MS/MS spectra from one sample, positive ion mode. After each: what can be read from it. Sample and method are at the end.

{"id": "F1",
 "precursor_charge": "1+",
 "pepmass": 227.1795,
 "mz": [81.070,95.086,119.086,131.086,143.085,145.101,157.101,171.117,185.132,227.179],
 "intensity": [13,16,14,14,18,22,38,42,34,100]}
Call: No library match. No formula scored well. Small ions: 157.101 C12H13+, 145.101 C11H13+, 143.085 C11H11+, 131.086 C10H11+, 119.086 C9H11+, 95.086 C7H11+, 81.070 C6H9+. Elutes at 301 s.

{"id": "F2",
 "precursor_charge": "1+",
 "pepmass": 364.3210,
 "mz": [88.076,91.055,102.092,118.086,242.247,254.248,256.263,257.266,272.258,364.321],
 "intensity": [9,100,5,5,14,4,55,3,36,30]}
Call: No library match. No formula scored well. Small ions: 118.086 C5H12NO2+, 91.055 C7H7+, 88.076 C4H10NO+. Elutes at 301 s.

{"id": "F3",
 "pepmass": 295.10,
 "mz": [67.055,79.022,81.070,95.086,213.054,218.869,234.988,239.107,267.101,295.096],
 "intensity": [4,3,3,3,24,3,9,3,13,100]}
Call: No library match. No formula scored well. Small ions: 95.086 C7H11+, 81.070 C6H9+, 67.055 C5H7+. Elutes at 302 s.

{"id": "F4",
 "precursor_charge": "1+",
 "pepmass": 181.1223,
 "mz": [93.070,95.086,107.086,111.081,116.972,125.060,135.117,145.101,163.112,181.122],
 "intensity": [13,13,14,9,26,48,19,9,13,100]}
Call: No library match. No formula scored well. Small ions: 163.112 C11H15O+, 135.117 C10H15+, 125.060 C7H9O2+, 111.081 C7H11O+, 107.086 C8H11+, 95.086 C7H11+, 93.070 C7H9+. Elutes at 304 s.

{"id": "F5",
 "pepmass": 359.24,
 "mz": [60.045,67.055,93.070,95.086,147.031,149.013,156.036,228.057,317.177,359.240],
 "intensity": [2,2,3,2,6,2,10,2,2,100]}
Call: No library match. No formula scored well. Small ions: 95.086 C7H11+, 93.070 C7H9+. Elutes at 305 s.

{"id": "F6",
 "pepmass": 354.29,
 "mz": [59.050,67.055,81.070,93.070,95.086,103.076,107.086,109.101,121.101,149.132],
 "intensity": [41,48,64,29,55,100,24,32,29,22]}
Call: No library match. No formula scored well. Small ions: 109.101 C8H13+, 107.086 C8H11+, 103.076 C5H11O2+, 95.086 C7H11+, 93.070 C7H9+, 81.070 C6H9+. Elutes at 305 s.

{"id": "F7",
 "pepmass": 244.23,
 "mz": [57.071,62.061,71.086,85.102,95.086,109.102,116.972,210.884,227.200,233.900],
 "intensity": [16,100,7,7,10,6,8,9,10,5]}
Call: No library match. No formula scored well. Elutes at 306 s.

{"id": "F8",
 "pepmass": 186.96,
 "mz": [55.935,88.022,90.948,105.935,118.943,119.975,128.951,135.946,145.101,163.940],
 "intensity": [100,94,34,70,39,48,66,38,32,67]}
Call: Reads as inorganic or metal-containing ion. Elutes at 306 s.

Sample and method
Organism: Euphorbiaceae
Instrument: Q-Exactive Plus
Preparation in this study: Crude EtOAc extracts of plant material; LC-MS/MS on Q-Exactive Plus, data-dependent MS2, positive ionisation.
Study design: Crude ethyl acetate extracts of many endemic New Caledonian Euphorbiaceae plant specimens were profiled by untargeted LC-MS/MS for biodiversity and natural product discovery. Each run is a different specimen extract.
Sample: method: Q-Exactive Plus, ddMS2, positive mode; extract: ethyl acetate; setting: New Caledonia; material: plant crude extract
Dataset: New Caledonian Euphorbiaceae part2
Repository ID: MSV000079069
